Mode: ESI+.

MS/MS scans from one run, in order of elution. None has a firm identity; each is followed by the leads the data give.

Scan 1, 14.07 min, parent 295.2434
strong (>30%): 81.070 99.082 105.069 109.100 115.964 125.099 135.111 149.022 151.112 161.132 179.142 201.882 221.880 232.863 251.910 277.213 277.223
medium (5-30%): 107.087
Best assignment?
Fragments with one fitting formula: 107.087 C8H11+.

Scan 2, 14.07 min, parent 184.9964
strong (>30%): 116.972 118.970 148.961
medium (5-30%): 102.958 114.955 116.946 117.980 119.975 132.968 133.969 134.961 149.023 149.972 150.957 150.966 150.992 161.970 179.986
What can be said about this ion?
Likely inorganic or metal-containing ion. This scan alone may not settle the call. Confidence 0.75.

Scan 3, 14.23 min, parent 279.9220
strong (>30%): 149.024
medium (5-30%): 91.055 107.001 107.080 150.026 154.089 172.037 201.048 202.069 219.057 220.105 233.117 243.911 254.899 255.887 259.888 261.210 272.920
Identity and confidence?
Not annotated.

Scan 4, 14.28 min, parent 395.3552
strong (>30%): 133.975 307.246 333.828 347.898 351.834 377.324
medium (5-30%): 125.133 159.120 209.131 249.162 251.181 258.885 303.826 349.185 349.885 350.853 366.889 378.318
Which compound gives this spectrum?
Fragments with one fitting formula: 125.133 C9H17+.

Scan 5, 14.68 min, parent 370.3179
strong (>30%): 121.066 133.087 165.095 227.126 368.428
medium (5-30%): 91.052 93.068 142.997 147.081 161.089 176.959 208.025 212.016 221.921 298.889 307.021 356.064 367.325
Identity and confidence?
Fragments with one fitting formula: 142.997 C5H3O5+.

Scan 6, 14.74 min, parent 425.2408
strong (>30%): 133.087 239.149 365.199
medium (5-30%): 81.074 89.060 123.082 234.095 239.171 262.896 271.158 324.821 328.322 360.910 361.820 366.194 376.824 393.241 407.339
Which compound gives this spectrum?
Best ion formula, uncertain: C18H34N4NaO6+. The call may need more than this one scan. Confidence 0.53.

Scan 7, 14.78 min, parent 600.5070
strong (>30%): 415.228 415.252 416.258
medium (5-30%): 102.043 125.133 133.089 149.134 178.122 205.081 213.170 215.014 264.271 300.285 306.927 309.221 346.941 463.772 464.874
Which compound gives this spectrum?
Fragments with one fitting formula: 149.134 C11H17+, 125.133 C9H17+.

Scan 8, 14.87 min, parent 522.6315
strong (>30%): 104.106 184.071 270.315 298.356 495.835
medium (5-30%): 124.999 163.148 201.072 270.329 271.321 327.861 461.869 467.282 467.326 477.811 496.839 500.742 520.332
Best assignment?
Fragments with one fitting formula: 104.106 C5H14NO+. Possible markers: 104.106 (choline).

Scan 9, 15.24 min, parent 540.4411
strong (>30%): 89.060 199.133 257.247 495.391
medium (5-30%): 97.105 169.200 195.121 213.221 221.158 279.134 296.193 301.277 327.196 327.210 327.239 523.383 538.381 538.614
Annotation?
Fragments with one fitting formula: 89.060 C4H9O2+. Possible markers: 89.060 (polyethylene glycol unit).

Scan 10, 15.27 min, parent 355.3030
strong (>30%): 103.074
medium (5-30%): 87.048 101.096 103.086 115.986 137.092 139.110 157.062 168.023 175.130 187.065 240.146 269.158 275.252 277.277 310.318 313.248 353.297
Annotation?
Fragments with one fitting formula: 103.086 C4H11N2O+.

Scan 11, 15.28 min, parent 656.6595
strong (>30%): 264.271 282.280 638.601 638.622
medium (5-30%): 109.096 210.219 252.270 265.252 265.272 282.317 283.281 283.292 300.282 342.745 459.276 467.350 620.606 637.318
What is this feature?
Candidate ion formulas, none certain: C41H86NO4+ (score 0.29, explains 53%).

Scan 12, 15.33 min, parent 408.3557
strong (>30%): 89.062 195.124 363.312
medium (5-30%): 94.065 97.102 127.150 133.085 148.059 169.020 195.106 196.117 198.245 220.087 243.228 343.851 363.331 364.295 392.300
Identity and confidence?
Mass differences fit CH3NO to 363.331. Fragments with one fitting formula: 127.150 C9H19+, 97.102 C7H13+, 89.062 C4H9O2+. Possible markers: 89.062 (polyethylene glycol unit).

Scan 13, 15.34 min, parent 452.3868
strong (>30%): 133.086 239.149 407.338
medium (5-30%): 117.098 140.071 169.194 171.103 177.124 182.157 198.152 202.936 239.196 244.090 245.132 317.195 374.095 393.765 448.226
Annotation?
Fragments with one fitting formula: 169.194 C12H25+.

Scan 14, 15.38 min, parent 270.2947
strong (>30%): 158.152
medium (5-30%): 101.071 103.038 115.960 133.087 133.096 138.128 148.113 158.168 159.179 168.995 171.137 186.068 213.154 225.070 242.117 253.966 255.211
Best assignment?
Not annotated.

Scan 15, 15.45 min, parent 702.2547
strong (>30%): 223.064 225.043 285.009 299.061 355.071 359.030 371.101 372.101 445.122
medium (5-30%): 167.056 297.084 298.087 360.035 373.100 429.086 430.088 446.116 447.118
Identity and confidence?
Likely siloxane background ion. Confidence 0.95.

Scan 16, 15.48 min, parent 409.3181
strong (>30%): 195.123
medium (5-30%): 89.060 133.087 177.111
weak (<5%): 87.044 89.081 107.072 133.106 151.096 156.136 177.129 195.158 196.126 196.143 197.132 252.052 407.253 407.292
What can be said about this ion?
Candidate ion formulas, none certain: C21H45O7+ (score 0.55, explains 72%). Top candidate: [M+H]+ of C21H44O7. Assuming C21H45O7+: peaks explained: 195.123 C8H19O5+, 177.111 C8H17O4+, 133.087 C6H13O3+, 89.060 C4H9O2+.

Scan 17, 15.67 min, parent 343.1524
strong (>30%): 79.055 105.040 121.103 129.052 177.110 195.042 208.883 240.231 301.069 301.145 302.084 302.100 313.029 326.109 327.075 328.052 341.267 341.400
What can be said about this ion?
Fragments with one fitting formula: 121.103 C9H13+, 79.055 C6H7+.

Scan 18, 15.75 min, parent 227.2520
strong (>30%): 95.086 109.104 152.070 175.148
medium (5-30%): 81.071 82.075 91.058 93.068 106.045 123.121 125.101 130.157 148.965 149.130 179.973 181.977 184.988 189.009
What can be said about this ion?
Not annotated.

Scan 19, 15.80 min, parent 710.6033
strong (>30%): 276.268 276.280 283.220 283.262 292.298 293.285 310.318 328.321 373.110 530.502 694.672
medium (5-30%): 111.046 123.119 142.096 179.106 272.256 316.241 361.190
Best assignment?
Fragments with one fitting formula: 111.046 C6H7O2+.

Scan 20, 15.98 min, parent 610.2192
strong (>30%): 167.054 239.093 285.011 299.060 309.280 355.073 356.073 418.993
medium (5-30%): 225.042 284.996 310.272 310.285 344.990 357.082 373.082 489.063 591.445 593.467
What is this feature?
Likely siloxane background ion. This scan alone may not settle the call. Confidence 0.88.

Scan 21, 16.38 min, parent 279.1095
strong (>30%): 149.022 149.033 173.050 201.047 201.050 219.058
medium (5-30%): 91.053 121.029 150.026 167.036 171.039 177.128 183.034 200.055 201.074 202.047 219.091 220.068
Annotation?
Fragments with one fitting formula: 171.039 C6H7N2O4+.

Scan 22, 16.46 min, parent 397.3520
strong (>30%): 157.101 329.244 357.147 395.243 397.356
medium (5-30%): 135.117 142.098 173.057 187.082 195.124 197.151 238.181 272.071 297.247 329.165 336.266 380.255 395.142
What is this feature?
No annotation.

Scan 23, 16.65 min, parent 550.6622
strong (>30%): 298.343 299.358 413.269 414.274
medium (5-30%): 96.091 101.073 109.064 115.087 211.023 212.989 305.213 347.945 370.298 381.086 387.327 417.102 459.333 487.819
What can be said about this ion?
Fragments with one fitting formula: 115.087 C5H11N2O+, 101.073 C4H9N2O+.

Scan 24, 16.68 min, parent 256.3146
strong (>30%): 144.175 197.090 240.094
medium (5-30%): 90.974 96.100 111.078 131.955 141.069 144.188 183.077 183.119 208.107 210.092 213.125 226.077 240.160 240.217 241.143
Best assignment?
Unknown.

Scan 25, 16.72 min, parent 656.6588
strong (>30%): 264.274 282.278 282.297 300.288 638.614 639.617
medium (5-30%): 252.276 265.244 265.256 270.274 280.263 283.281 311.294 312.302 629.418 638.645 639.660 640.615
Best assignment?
Mass differences fit H2O to 638.645.
